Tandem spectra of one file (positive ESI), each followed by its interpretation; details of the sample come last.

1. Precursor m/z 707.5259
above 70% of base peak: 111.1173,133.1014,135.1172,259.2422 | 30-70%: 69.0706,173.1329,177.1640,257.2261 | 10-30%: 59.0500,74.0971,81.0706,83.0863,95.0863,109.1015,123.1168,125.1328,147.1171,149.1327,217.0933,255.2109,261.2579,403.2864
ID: Formula: undetermined. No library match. Eluted at 14.9 min.

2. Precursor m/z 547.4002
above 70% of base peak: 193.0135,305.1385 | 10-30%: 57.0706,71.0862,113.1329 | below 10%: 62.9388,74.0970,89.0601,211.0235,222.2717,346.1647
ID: Likely formula C33H54O6 ([M+H]+, ion C33H55O6+). Class: Benzene and substituted derivatives. Estimated probability 0.99. Eluted at 14.9 min.
Ranked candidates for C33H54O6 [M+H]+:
Tris(2-ethylhexyl)trimellitate, CCCCC(CC)COC(=O)c1ccc(C(=O)OCC(CC)CCCC)c(C(=O)OCC(CC)CCCC)c1: 0.30
tris(6-methylheptyl) benzene-1,2,4-tricarboxylate, CC(C)CCCCCOC(=O)c1ccc(C(=O)OCCCCCC(C)C)c(C(=O)OCCCCCC(C)C)c1: 0.12
trioctyl benzene-1,2,4-tricarboxylate, CCCCCCCCOC(=O)c1ccc(C(=O)OCCCCCCCC)c(C(=O)OCCCCCCCC)c1: 0.11
tris(2-ethylhexyl) benzene-1,2,3-tricarboxylate, CCCCC(CC)COC(=O)c1cccc(C(=O)OCC(CC)CCCC)c1C(=O)OCC(CC)CCCC: 0.04
tris(6-methylheptyl) benzene-1,2,3-tricarboxylate, CC(C)CCCCCOC(=O)c1cccc(C(=O)OCCCCCC(C)C)c1C(=O)OCCCCCC(C)C: 0.04
none of these: 0.39
Assigned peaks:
57.0706 C4H9+
71.0862 C5H11+
113.1329 C8H17+
193.0135 C9H5O5+
211.0235 C9H7O6+
305.1385 C17H21O5+

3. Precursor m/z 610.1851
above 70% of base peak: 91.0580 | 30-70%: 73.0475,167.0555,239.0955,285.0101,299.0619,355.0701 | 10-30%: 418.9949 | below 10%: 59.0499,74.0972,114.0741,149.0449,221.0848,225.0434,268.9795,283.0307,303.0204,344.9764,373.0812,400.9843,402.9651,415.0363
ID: Likely siloxane background ion. Estimated probability 0.95. Eluted at 14.9 min.

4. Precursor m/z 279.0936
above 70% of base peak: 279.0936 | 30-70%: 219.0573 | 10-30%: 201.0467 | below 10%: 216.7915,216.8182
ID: Best ion formula, uncertain: C18H16OP+. Eluted at 14.9 min.

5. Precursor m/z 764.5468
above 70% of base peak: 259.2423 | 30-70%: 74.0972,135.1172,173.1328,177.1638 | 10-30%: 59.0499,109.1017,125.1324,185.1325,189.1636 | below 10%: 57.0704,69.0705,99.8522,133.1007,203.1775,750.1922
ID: Best ion formula, uncertain: C47H74NO7+. Estimated probability 0.51. Eluted at 14.9 min.
Assigned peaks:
57.0704 C4H9+
59.0499 C3H7O+
69.0705 C5H9+
109.1017 C8H13+
125.1324 C9H17+
133.1007 C10H13+
135.1172 C10H15+
173.1328 C13H17+
177.1638 C13H21+
185.1325 C14H17+
189.1636 C14H21+
259.2423 C19H31+

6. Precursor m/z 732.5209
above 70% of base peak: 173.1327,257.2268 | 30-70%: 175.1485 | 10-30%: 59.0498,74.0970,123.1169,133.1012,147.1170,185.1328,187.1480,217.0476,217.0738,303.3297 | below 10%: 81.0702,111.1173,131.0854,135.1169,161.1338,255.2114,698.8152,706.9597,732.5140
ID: [M+NH4]+ of C46H66O6; a weak lead is CC(C)c1ccc2c(c1)CCC1C(C)(C(=O)OCCOCCOCCOC(=O)C3(C)CCCC4(C)c5ccc(C(C)C)cc5CCC34)CCCC21C or something close to it. Estimated probability 0.50. Eluted at 14.9 min.
Ranked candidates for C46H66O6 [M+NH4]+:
CC(C)c1ccc2c(c1)CCC1C(C)(C(=O)OCCOCCOCCOC(=O)C3(C)CCCC4(C)c5ccc(C(C)C)cc5CCC34)CCCC21C: 0.34
CC(C)c1ccc2c(c1)CCC1C(C)(C(=O)OCC(O)CCC(O)COC(=O)C3(C)CCCC4(C)c5ccc(C(C)C)cc5CCC34)CCCC21C: 0.04
none of these: 0.62
Assigned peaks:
59.0498 C3H7O+
81.0702 C6H9+
111.1173 C8H15+
123.1169 C9H15+
131.0854 C10H11+
133.1012 C10H13+
135.1169 C10H15+
147.1170 C11H15+
161.1338 C12H17+
173.1327 C13H17+
175.1485 C13H19+
185.1328 C14H17+
187.1480 C14H19+
217.0738 C12H11NO3+•
255.2114 C19H27+
257.2268 C19H29+
732.5140 C46H70NO6+ precursor

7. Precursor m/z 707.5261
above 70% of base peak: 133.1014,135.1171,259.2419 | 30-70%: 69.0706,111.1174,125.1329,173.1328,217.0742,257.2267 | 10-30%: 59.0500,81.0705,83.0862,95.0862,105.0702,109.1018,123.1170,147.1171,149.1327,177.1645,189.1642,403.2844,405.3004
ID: Formula: undetermined. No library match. Eluted at 15.0 min.

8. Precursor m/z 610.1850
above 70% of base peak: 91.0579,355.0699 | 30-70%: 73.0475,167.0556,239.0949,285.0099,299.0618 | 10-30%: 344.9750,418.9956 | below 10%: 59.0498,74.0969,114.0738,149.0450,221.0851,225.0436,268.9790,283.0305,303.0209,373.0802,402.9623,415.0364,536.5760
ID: Likely siloxane background ion. Estimated probability 0.95. Eluted at 15.0 min.

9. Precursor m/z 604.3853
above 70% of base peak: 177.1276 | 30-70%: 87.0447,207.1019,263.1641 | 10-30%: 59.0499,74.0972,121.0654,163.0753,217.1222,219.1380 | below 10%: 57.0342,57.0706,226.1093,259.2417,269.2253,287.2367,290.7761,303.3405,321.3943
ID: Tentatively Cc1cc(CCC(=O)OCCOCCOCCOC(=O)CCc2cc(C)c(O)c(C(C)(C)C)c2)cc(C(C)(C)C)c1O (C34H50O8, [M+NH4]+). Class: Benzene and substituted derivatives. Estimated probability 0.70. Eluted at 15.0 min.
Ranked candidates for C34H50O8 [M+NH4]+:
Cc1cc(CCC(=O)OCCOCCOCCOC(=O)CCc2cc(C)c(O)c(C(C)(C)C)c2)cc(C(C)(C)C)c1O: 0.70
none of these: 0.30
Assigned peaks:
59.0499 C3H7O+
87.0447 C4H7O2+
121.0654 C8H9O+
163.0753 C10H11O2+
177.1276 C12H17O+
207.1019 C12H15O3+
217.1222 C14H17O2+
219.1380 C14H19O2+
263.1641 C16H23O3+

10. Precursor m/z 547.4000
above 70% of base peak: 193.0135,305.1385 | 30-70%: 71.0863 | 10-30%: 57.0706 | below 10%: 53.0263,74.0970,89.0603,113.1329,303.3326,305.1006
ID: Likely formula C33H54O6 ([M+H]+, ion C33H55O6+). Class: Benzene and substituted derivatives. Estimated probability 0.99. Eluted at 15.0 min.
Ranked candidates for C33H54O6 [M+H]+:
Tris(2-ethylhexyl)trimellitate, CCCCC(CC)COC(=O)c1ccc(C(=O)OCC(CC)CCCC)c(C(=O)OCC(CC)CCCC)c1: 0.30
tris(6-methylheptyl) benzene-1,2,4-tricarboxylate, CC(C)CCCCCOC(=O)c1ccc(C(=O)OCCCCCC(C)C)c(C(=O)OCCCCCC(C)C)c1: 0.12
trioctyl benzene-1,2,4-tricarboxylate, CCCCCCCCOC(=O)c1ccc(C(=O)OCCCCCCCC)c(C(=O)OCCCCCCCC)c1: 0.11
tris(2-ethylhexyl) benzene-1,2,3-tricarboxylate, CCCCC(CC)COC(=O)c1cccc(C(=O)OCC(CC)CCCC)c1C(=O)OCC(CC)CCCC: 0.04
tris(6-methylheptyl) benzene-1,2,3-tricarboxylate, CC(C)CCCCCOC(=O)c1cccc(C(=O)OCCCCCC(C)C)c1C(=O)OCCCCCC(C)C: 0.04
none of these: 0.39
Assigned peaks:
57.0706 C4H9+
71.0863 C5H11+
113.1329 C8H17+
193.0135 C9H5O5+
305.1385 C17H21O5+

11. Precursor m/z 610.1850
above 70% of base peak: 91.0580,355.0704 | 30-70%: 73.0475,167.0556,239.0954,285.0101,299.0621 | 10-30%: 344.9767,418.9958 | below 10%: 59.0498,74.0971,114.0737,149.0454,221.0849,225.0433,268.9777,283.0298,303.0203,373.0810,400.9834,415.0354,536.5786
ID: Likely siloxane background ion. Estimated probability 0.95. Eluted at 15.1 min.

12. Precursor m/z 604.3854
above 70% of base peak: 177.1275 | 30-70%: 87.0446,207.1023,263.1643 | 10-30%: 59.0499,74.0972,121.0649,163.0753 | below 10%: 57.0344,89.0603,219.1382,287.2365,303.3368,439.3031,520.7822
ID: [M+NH4]+ of C34H50O8, probably Cc1cc(CCC(=O)OCCOCCOCCOC(=O)CCc2cc(C)c(O)c(C(C)(C)C)c2)cc(C(C)(C)C)c1O. Class: Benzene and substituted derivatives. Estimated probability 0.70. Eluted at 15.1 min.
Ranked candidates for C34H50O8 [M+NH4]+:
Cc1cc(CCC(=O)OCCOCCOCCOC(=O)CCc2cc(C)c(O)c(C(C)(C)C)c2)cc(C(C)(C)C)c1O: 0.70
none of these: 0.30
Assigned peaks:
59.0499 C3H7O+
87.0446 C4H7O2+
121.0649 C8H9O+
163.0753 C10H11O2+
177.1275 C12H17O+ (*Cc1cc(C)c(O)c(C(C)(C)C)c1)
207.1023 C12H15O3+
219.1382 C14H19O2+ (*C(=O)CCc1cc(C)c(O)c(C(C)(C)C)c1)
263.1643 C16H23O3+ (*CCOC(=O)CCc1cc(C)c(O)c(C(C)(C)C)c1)

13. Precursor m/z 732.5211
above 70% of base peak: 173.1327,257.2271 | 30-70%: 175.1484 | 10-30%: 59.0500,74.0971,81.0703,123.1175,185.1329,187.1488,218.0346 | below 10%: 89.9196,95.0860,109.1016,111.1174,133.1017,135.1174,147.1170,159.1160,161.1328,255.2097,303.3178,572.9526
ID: Likely formula C46H66O6 ([M+NH4]+, ion C46H70NO6+). Estimated probability 0.75. Eluted at 15.1 min.
Ranked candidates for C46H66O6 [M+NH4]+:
CC(C)c1ccc2c(c1)CCC1C(C)(C(=O)OCCOCCOCCOC(=O)C3(C)CCCC4(C)c5ccc(C(C)C)cc5CCC34)CCCC21C: 0.34
CC(C)c1ccc2c(c1)CCC1C(C)(C(=O)OCC(O)CCC(O)COC(=O)C3(C)CCCC4(C)c5ccc(C(C)C)cc5CCC34)CCCC21C: 0.04
none of these: 0.62
Assigned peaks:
59.0500 C3H7O+
81.0703 C6H9+
95.0860 C7H11+
109.1016 C8H13+
111.1174 C8H15+
123.1175 C9H15+
133.1017 C10H13+
135.1174 C10H15+
147.1170 C11H15+
161.1328 C12H17+
173.1327 C13H17+
175.1484 C13H19+
185.1329 C14H17+
187.1488 C14H19+
257.2271 C19H29+

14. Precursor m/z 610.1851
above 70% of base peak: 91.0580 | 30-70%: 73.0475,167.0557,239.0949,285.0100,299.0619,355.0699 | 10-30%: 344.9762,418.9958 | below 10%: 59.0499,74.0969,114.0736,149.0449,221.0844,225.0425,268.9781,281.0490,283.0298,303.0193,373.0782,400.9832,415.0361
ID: Likely siloxane background ion. Estimated probability 0.95. Eluted at 15.2 min.

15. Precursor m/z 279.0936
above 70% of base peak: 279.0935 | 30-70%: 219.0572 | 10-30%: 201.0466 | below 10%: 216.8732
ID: Best structure, with high confidence: Triphenylphosphine oxide, O=P(c1ccccc1)(c1ccccc1)c1ccccc1 (C18H15OP, [M+H]+). Eluted at 15.2 min.

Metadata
Instrument: Q Exactive HF
Run type: blank
Data set: Native Metabolomics - Chymotrypsin Binding Validation Experiments
Tags: Native Metabolomics, Protease Binder, Protein-Metabolite Interaction
